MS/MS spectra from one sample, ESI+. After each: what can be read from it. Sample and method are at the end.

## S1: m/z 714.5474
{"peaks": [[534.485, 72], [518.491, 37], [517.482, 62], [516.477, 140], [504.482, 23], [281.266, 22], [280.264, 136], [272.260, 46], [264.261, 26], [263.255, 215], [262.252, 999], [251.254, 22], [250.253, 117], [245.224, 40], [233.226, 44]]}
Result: Ion C40H76NO9+, likely [M+H]+ of C40H75NO9; structure open. Class: Sphingolipids. Retention 13.4 min.
Peak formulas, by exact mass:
- 534.485 C34H64NO3+
- 516.477 C34H62NO2+
- 280.264 C18H34NO+
- 262.252 C18H32N+
- 250.253 C17H32N+
- 233.226 C17H29+

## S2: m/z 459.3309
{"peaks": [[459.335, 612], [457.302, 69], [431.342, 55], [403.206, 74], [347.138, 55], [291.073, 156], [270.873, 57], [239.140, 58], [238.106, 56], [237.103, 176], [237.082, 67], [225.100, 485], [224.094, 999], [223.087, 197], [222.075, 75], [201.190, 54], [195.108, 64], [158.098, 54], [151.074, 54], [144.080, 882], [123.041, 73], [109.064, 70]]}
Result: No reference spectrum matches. No formula scored well. Low-mass fragments fit 144.080 C10H10N+, 109.064 C7H9O+. Retention 13.4 min.

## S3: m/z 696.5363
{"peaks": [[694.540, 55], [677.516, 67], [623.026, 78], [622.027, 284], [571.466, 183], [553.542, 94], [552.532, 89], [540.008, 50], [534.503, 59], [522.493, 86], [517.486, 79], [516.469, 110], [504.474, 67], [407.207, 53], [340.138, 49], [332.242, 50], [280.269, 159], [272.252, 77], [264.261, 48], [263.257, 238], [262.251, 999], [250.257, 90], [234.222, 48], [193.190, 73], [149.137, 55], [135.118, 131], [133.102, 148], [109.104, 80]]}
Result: Composition C40H74NO8+; not identified further. Retention 13.4 min.

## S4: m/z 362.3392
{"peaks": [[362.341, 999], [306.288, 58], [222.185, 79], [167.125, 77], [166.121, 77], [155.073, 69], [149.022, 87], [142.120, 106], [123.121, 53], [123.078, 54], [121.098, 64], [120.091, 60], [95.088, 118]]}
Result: Ion C24H44NO+, likely [M+H]+ of C24H43NO; structure open. Retention 13.5 min.

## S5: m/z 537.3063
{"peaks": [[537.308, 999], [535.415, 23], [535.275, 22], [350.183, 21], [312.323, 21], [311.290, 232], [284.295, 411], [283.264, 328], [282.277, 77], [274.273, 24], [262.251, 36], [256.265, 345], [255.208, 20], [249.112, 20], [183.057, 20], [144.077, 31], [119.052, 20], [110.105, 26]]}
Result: Tentative composition C31H47NaO4P+. Another ion of the same compound would help confirm this. Retention 13.5 min.

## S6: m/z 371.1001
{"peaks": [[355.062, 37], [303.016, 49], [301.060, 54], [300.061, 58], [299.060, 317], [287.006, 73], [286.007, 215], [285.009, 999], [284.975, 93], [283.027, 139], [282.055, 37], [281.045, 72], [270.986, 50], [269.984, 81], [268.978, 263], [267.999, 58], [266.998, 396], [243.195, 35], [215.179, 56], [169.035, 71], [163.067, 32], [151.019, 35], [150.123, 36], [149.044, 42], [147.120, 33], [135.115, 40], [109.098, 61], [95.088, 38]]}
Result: Likely siloxane background ion. Retention 13.6 min.

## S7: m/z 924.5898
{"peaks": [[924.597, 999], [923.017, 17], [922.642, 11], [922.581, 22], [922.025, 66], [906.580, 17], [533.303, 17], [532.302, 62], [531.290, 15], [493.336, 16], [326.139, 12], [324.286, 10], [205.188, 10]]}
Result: Tentative composition C50H87NO12P+. This scan alone may not settle the call. Retention 13.8 min.

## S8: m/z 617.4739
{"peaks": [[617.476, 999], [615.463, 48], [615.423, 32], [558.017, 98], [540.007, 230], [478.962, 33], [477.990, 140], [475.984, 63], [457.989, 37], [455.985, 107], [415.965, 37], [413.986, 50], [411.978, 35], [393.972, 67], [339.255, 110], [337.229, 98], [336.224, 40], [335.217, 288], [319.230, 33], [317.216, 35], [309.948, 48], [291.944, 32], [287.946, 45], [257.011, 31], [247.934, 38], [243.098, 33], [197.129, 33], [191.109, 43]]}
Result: Tentative composition C36H66NaO6+. This scan alone may not settle the call. Retention 13.8 min.

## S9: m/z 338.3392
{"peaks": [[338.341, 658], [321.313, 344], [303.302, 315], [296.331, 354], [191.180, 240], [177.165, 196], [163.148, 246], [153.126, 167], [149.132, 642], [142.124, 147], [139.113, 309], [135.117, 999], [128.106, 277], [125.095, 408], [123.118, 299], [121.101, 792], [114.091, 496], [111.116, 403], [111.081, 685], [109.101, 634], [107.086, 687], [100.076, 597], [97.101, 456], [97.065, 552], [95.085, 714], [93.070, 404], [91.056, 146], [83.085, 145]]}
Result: Ion C22H44NO+, likely [M+H]+ of C22H43NO; structure open. Class: Fatty Acyls. Retention 13.9 min.
Peak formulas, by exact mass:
- 338.341 C22H44NO+ (precursor)
- 321.313 C22H41O+
- 296.331 C20H42N+
- 163.148 C12H19+
- 153.126 C10H17O+
- 149.132 C11H17+
- 135.117 C10H15+
- 128.106 C7H14NO+
- 125.095 C8H13O+
- 121.101 C9H13+
- 114.091 C6H12NO+
- 111.116 C8H15+
- 111.081 C7H11O+
- 109.101 C8H13+
- 107.086 C8H11+
- 100.076 C5H10NO+
- 97.101 C7H13+
- 97.065 C6H9O+
- 95.085 C7H11+
- 93.070 C7H9+
- 83.085 C6H11+

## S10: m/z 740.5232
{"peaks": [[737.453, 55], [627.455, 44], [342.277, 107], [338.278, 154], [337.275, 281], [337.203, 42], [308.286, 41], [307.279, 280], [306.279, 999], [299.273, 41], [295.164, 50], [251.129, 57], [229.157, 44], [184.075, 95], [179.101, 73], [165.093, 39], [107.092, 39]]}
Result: Likely LNAPE 18:2/N-18:2, CCCCCC=CCC=CCCCCCCCC(=O)NCCOP(=O)(O)OCC(O)COC(=O)CCCCCCCC=CCC=CCCCCC or a close isomer (C41H74NO8P, [M+H]+). Class: Glycerophospholipids. Retention 14.0 min.
Peak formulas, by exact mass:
- 342.277 C23H36NO+
- 337.275 C21H37O3+
- 306.279 C20H36NO+
- 299.273 C22H35+
- 229.157 C16H21O+
- 184.075 C12H10NO+
Structure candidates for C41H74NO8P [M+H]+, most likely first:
- LNAPE 18:2/N-18:2, CCCCCC=CCC=CCCCCCCCC(=O)NCCOP(=O)(O)OCC(O)COC(=O)CCCCCCCC=CCC=CCCCCC: 71%
- other: 29%

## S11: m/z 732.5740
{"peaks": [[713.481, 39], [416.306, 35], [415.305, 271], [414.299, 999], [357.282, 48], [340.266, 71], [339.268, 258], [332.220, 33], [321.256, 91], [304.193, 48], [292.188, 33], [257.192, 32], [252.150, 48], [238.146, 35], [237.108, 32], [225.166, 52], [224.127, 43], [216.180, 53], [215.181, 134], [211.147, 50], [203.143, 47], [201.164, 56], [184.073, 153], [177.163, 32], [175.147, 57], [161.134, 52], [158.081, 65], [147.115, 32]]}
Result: Ion C44H78NO7+, likely [M+H]+ of C44H77NO7; structure open. Retention 14.1 min.
Peak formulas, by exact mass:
- 414.299 C26H40NO3+
- 339.268 C24H35O+
- 321.256 C24H33+
- 224.127 C12H18NO3+
- 211.147 C16H19+
- 203.143 C14H19O+
- 201.164 C15H21+
- 184.073 C9H12O4+•
- 175.147 C13H19+
- 158.081 C7H12NO3+
Structure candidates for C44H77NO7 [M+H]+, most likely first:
- CCCCCCC(O)CCCCCCCCCCC(=O)OC1CCC2(C)C(CCC3C2CC(O)C2(C)C(C(C)CCC(=O)NCC(=O)O)CCC32)C1 (in silico): 16%
- other: 84%

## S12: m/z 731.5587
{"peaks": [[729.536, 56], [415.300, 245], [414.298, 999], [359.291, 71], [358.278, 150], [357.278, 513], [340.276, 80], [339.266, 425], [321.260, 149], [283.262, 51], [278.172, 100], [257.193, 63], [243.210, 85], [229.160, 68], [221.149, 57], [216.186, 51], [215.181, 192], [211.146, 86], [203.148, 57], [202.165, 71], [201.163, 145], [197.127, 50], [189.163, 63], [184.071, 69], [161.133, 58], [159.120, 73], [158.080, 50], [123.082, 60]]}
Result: Tentative composition C44H76NO7+. What was isolated is the M+1 isotope of that ion. Retention 14.1 min.

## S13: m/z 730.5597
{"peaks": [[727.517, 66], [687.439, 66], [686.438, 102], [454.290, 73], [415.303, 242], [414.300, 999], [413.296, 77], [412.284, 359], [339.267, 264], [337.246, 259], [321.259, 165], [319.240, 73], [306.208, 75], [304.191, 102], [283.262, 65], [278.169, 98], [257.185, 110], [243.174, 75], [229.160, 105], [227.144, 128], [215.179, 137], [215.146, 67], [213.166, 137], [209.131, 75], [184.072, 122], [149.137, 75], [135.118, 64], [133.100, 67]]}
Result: Ion C44H76NO7+, likely [M+H]+ of C44H75NO7; structure open. This scan alone may not settle the call. Retention 14.3 min.
Peak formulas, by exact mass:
- 414.300 C26H40NO3+
- 412.284 C26H38NO3+
- 339.267 C24H35O+
- 319.240 C24H31+
- 304.191 C18H26NO3+
- 283.262 C18H35O2+
- 243.174 C17H23O+
- 215.179 C16H23+
- 209.131 C16H17+
- 184.072 C9H12O4+•
- 133.100 C10H13+
Structure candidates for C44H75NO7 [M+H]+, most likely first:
- CCCCCCC(O)CC=CCCCCCCCC(=O)OC1CCC2(C)C(CCC3C2CC(O)C2(C)C(C(C)CCC(=O)NCC(=O)O)CCC32)C1 (in silico): 16%
- other: 84%

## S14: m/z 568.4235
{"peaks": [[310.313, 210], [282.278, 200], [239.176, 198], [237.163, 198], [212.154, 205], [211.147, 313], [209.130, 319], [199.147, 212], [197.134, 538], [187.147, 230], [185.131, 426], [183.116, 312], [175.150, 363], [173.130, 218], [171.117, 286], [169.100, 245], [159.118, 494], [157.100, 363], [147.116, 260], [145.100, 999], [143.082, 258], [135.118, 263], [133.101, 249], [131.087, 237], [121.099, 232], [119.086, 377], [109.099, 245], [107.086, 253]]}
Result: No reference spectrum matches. No formula scored well. Low-mass fragments fit 171.117 C13H15+, 169.100 C13H13+, 157.100 C12H13+, 147.116 C11H15+, 133.101 C10H13+. Retention 14.4 min.

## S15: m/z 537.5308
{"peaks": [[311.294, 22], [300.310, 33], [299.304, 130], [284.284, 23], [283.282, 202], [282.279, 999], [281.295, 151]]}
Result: Tentatively N-[2-(hexadecanoylamino)ethyl]hexadecanamide, CCCCCCCCCCCCCCCC(=O)NCCNC(=O)CCCCCCCCCCCCCCC or a related isomer (C34H68N2O2, [M+H]+). Class: Fatty Acyls. Retention 14.5 min.
Peak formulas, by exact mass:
- 299.304 C18H39N2O+
- 282.279 C18H36NO+
- 281.295 C18H37N2+
Structure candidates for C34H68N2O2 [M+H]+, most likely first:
- N-[2-(hexadecanoylamino)ethyl]hexadecanamide, CCCCCCCCCCCCCCCC(=O)NCCNC(=O)CCCCCCCCCCCCCCC: 40%
- other: 60%

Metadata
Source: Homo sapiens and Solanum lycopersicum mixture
Acquired on: maXis
Run details: serum percent: 25; extract: 70/30 methanol/water, SPE Oasis HLB; material: mixture of human serum (NIST SRM 1950), human fecal extracts and tomato seedling extract
Title: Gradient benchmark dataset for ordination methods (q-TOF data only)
